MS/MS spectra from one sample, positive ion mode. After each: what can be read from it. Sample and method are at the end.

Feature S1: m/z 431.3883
57.070 223 <C4H9+>, 69.070 259 <C5H9+>,
71.086 263 <C5H11+>, 81.070 253 <C6H9+>,
90.977 266, 95.086 346 <C7H11+>,
97.101 202 <C7H13+>, 99.081 173 <C6H11O+>,
107.085 191 <C8H11+>, 109.101 262 <C8H13+>,
133.102 193 <C10H13+>, 135.117 190 <C10H15+>,
147.117 192 <C11H15+>, 158.964 194,
159.117 285 <C12H15+>, 226.951 195,
395.368 414 <C29H47+ (2 H2O lost)>, 413.379 999
-> Likely formula C29H50O2 ([M+H]+, ion C29H51O2+). Likely class: Steroids and steroid derivatives. Observed at 8.6 min.
Ranked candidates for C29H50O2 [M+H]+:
Stigmast-4-ene-3,6-diol, CCC(CCC(C)C1CCC2C3CC(O)C4=CC(O)CCC4(C)C3CCC12C)C(C)C (0.19)
CCC(CCC(C)C1CCC2C3CC4OC45CC(O)CCC5(C)C3CCC12C)C(C)C (0.04)
24-Ethylcholest-14-ene-3,16-diol, CCC(CCC(C)C1C(O)C=C2C3CCC4CC(O)CCC4(C)C3CCC21C)C(C)C (0.04)
none of these (0.73)

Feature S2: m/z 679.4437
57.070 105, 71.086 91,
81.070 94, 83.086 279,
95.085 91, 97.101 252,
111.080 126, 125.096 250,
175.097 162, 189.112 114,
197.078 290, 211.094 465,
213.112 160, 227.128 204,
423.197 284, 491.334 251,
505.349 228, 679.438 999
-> By mass alone: 125.096 C8H13O+, 111.080 C7H11O+, 97.101 C7H13+, 95.085 C7H11+, 83.086 C6H11+, 81.070 C6H9+, 71.086 C5H11+, 57.070 C4H9+. Observed at 8.8 min.

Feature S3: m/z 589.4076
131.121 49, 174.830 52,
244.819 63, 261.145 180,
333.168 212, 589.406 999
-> Formula candidates: C33H58NaO7+ (56% of fragment height). Observed at 8.7 min.

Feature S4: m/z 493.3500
71.086 86 <C5H11+>, 81.070 123 <C6H9+>,
83.086 49 <C6H11+>, 85.101 51 <C6H13+>,
95.086 100 <C7H11+>, 109.065 71 <C7H9O+>,
109.101 54 <C8H13+>, 111.081 98 <C7H11O+>,
123.081 51 <C8H11O+>, 125.096 62 <C8H13O+>,
135.080 86 <C9H11O+>, 149.096 45 <C10H13O+>,
153.091 122 <C9H13O2+>, 159.117 81 <C12H15+>,
181.084 290 <C8H14NaO3+>, 213.876 48,
313.275 62, 493.348 999 <C27H50NaO6+ (precursor)>
-> Best ion formula, uncertain: C27H50NaO6+. Observed at 8.6 min.

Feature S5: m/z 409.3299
57.070 427 <C4H9+>, 69.070 198 <C5H9+>,
71.086 350 <C5H11+>, 81.070 360 <C6H9+>,
83.085 200 <C6H11+>, 85.101 285 <C6H13+>,
93.070 370 <C7H9+>, 95.049 430 <C6H7O+>,
95.085 365 <C7H11+>, 107.086 221 <C8H11+>,
109.101 226 <C8H13+>, 111.080 999 <C7H11O+>,
121.101 188, 133.101 138 <C10H13+>,
135.080 226 <C9H11O+>, 135.116 168 <C10H15+>,
147.117 188 <C11H15+>, 153.091 706 <C9H13O2+>
-> Best ion formula, uncertain: C25H45O4+. This scan alone may not settle the call. Observed at 8.6 min.

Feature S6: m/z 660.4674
57.070 222 <C4H9+>, 69.070 221 <C5H9+>,
71.086 199 <C5H11+>, 83.086 435 <C6H11+>,
95.086 185 <C7H11+>, 97.101 338 <C7H13+>,
111.081 255 <C7H11O+>, 125.096 436 <C8H13O+>,
143.070 335 <C7H11O3+>, 175.097 264 <C8H15O4+>,
189.112 260 <C9H17O4+>, 199.097 475 <C10H15O4+>,
213.112 546 <C11H17O4+>, 227.128 999 <C12H19O4+>,
369.191 408, 387.203 435,
455.338 252 <C26H47O6+>, 469.351 168 <C27H49O6+ (C8H17NO4 lost)>
-> Best ion formula, uncertain: C35H66NO10+. Observed at 8.7 min.

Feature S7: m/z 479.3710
55.055 49 <C4H7+>, 57.070 193 <C4H9+>,
67.055 118 <C5H7+>, 69.070 104 <C5H9+>,
81.070 134 <C6H9+>, 83.086 65 <C6H11+>,
95.048 52 <C6H7O+>, 95.085 132 <C7H11+>,
97.101 60 <C7H13+>, 107.086 76 <C8H11+>,
109.101 68 <C8H13+>, 121.101 52,
135.117 60 <C10H15+>, 165.089 147 <C8H14NaO2+>,
223.130 999 <C11H20NaO3+>, 251.236 51 <C17H31O+>,
279.232 116 <C18H31O2+>, 449.323 148 <C25H46NaO5+ (C2H6 lost)>
-> Likely formula C27H52O5 ([M+Na]+, ion C27H52NaO5+). Observed at 8.7 min.

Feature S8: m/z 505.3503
81.070 56 <C6H9+>, 83.922 26,
109.101 31 <C8H13+>, 129.069 27 <C10H9+>,
131.148 31, 150.083 29,
199.132 121 <C11H19O3+>, 200.136 66,
249.109 106 <C12H18NaO4+>, 301.183 34,
505.348 999 <C28H50NaO6+ (precursor)>
-> Likely formula C28H50O6 ([M+Na]+, ion C28H50NaO6+). This ion alone may not settle the call. Observed at 8.7 min.

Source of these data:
Source given for the study: environmental samples
Mass spectrometer: Q Exactive
Study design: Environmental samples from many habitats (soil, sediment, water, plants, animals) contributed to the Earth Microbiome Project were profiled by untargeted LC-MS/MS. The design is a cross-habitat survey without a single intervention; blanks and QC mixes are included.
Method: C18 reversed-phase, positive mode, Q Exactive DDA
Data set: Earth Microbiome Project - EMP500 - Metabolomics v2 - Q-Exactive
